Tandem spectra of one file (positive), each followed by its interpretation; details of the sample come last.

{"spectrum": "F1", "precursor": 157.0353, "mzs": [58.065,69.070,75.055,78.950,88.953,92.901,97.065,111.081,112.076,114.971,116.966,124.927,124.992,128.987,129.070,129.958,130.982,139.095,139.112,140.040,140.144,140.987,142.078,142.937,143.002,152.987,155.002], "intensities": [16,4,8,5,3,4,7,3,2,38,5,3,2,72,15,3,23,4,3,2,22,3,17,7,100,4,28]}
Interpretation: Tentative composition C4H13O2S2+. This ion alone may not settle the call. RT = 8.7 min

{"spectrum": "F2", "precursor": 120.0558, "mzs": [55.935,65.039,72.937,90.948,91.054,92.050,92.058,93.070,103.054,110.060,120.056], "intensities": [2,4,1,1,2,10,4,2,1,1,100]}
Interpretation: Composition C6H6N3+; not identified further. RT = 9.2 min

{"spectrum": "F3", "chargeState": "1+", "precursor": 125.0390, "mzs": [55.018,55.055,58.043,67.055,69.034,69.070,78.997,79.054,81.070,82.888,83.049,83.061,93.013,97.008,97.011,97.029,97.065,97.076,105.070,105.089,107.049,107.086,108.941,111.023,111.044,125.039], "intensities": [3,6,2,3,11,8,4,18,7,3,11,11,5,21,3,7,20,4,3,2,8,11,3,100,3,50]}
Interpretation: Losses from the precursor: C2H4 to 97.008. No confident formula. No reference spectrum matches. RT = 8.6 min

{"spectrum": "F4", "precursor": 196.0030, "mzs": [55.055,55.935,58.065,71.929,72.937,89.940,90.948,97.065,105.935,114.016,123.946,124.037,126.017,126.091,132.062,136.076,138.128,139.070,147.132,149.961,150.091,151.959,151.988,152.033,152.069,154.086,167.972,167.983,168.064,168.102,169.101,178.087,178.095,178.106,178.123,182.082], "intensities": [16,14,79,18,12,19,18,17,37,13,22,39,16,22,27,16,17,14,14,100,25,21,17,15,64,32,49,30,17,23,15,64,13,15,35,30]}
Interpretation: Likely iron adduct ion: FeC4H12O5+. This scan alone may not settle the call. (p = 0.95). RT = 9.1 min

{"spectrum": "F5", "chargeState": "1+", "precursor": 217.1071, "mzs": [55.055,67.055,83.049,83.086,85.065,87.044,89.024,89.060,101.060,111.044,111.081,119.086,127.076,129.055,143.003,144.998,155.071,157.018,159.117,171.118,172.113,173.081,175.113,189.103,189.128,199.097,199.113,199.149,217.107], "intensities": [3,2,7,4,5,3,3,4,4,24,2,2,5,9,8,2,100,30,2,3,2,27,3,2,2,5,3,2,99], "ann": ["","","C5H7O+","C6H11+","C5H9O+","","","C4H9O2+","","C6H7O2+","","","C7H11O2+","C6H9O3+","","","C8H11O3+","","","","","C8H13O4+","","","","C10H15O4+","","","C10H17O5+ (precursor)"]}
Interpretation: C10H17O5+; most likely C10H16O5 as [M+H]+. No structure assigned. (p = 0.81). RT = 9.2 min.
Chance of each structure: Lactone G (AA-DEG), O=C1CCCCC(=O)OCCOCCO1 as [M+H]+ (21%); bis(2-hydroxyethyl) hexanedioate, O=C(CCCCC(=O)OCCO)OCCO as [M+H-H2O]+ (6%); other (73%)

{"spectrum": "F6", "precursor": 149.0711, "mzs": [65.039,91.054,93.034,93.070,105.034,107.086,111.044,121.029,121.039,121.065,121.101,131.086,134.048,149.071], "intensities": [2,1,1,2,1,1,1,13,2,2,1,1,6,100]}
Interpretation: Composition C8H9N2O+; not identified further. RT = 8.8 min

{"spectrum": "F7", "precursor": 117.1023, "mzs": [72.045,74.097,84.960,91.054,100.076,115.054,117.102], "intensities": [44,100,17,2,67,6,32], "ann": ["C3H6NO+","C4H12N+","","","C5H10NO+","","C5H13N2O+ (precursor)"]}
Interpretation: [M+H]+ of C5H12N2O, probably 1,1-diethylurea, CCN(CC)C(N)=O. Likely class: Organic carbonic acids and derivatives. (p = 0.74). RT = 9.2 min.
Chance of each structure for C5H12N2O [M+H]+: 1,1-diethylurea, CCN(CC)C(N)=O (74%); other (26%)

{"spectrum": "F8", "chargeState": "1+", "precursor": 199.1803, "mzs": [69.070,72.045,74.097,81.070,83.085,84.960,100.076,117.102,129.070,142.097,143.086,144.997,157.011,157.102,159.013,162.973,166.995,171.081,171.117,184.970,184.992,185.006,185.028,199.180], "intensities": [4,4,100,3,4,2,32,2,2,3,6,3,2,5,4,2,4,2,4,2,3,7,3,49], "ann": ["C5H9+","C3H6NO+","C4H12N+","","","","C5H10NO+","","","","","","","","","","","","","","","","","C11H23N2O+ (precursor)"]}
Interpretation: [M+H]+ of C11H22N2O; a weak lead is 3-cyclohexyl-1,1-diethylurea, CCN(CC)C(=O)NC1CCCCC1 or something close to it. Likely class: Organic carbonic acids and derivatives. (p = 0.50). RT = 9.2 min.
Chance of each structure for C11H22N2O [M+H]+: 3-cyclohexyl-1,1-diethylurea, CCN(CC)C(=O)NC1CCCCC1 (28%); other (72%)

{"spectrum": "F9", "chargeState": "1+", "precursor": 168.1134, "mzs": [55.055,57.045,74.071,75.936,84.081,86.060,90.948,91.967,98.060,98.097,108.958,109.977,110.097,112.051,112.076,114.016,126.055,126.091,126.128,140.119,144.998,149.961,150.055,150.091,151.112,153.960,153.967,168.113], "intensities": [2,1,1,1,54,2,4,2,2,17,2,2,1,3,10,1,2,3,2,17,1,1,1,4,1,3,2,100], "ann": ["","","","","C5H10N+","C4H8NO+","","","","C6H12N+","","","","C4H6N3O+","C6H10NO+","","","C7H12NO+","","C7H14N3+","","","","","","","","C8H14N3O+ (precursor)"]}
Interpretation: C8H14N3O+; most likely C8H13N3O as [M+H]+. No structure assigned. (p = 0.79). RT = 8.6 min

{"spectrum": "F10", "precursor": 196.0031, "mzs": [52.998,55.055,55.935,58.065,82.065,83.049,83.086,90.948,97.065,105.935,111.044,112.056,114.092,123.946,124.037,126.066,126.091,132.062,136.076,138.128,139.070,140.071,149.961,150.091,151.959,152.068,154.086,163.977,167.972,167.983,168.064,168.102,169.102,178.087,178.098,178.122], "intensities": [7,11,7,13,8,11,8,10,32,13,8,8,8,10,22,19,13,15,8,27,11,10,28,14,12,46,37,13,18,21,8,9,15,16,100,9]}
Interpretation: Likely iron adduct ion: FeC4H12O5+. This scan alone may not settle the call. (p = 0.95). RT = 8.6 min

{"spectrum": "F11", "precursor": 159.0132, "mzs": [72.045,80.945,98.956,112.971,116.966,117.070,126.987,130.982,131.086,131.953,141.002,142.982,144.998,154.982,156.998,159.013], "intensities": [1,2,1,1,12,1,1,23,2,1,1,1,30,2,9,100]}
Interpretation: Losses from the precursor: C2H4 to 130.982, C3H6 to 116.966. No confident formula. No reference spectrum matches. RT = 9.2 min

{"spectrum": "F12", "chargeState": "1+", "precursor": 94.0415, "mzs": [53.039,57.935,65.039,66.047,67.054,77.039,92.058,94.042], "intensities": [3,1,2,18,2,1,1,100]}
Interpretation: Losses from the precursor: CO to 66.047. Small ions: 77.039 C6H5+, 65.039 C5H5+, 53.039 C4H5+. No confident formula. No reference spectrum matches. RT = 9.0 min

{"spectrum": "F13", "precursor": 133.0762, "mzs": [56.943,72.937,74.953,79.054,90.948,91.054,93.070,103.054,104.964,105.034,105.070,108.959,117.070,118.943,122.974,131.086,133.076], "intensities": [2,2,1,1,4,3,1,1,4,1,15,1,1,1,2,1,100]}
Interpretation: Composition C8H9N2+; not identified further. RT = 8.5 min

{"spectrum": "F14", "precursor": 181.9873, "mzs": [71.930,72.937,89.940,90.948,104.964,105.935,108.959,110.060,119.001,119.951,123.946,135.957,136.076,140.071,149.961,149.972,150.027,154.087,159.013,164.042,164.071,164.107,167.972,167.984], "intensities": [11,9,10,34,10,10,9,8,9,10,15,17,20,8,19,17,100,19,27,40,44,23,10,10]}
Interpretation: Reads as inorganic or metal-containing ion. (p = 0.80). RT = 8.6 min

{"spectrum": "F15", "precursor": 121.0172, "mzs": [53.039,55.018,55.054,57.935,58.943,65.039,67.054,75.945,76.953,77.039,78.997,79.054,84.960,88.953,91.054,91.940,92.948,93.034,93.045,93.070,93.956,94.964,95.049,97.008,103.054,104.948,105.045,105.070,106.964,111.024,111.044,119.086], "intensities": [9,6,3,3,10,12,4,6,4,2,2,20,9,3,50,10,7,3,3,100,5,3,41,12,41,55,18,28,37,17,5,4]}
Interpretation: Small ions: 55.018 C3H3O+. No confident formula. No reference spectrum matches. RT = 9.2 min

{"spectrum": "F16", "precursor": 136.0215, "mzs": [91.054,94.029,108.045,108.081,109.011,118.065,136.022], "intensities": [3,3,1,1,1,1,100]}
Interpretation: Tentative composition C7H6NS+. RT = 9.1 min

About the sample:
Acquired on: Q Exactive HF
Study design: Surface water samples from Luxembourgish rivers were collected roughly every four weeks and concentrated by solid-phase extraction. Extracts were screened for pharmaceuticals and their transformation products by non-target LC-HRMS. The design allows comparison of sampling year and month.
Extract: solid-phase extraction (HLB disk), acetonitrile/water 10:90
Material: river surface water
Method: LC-HRMS Q Exactive HF, positive mode
Setting: river, Luxembourg monitoring
Title: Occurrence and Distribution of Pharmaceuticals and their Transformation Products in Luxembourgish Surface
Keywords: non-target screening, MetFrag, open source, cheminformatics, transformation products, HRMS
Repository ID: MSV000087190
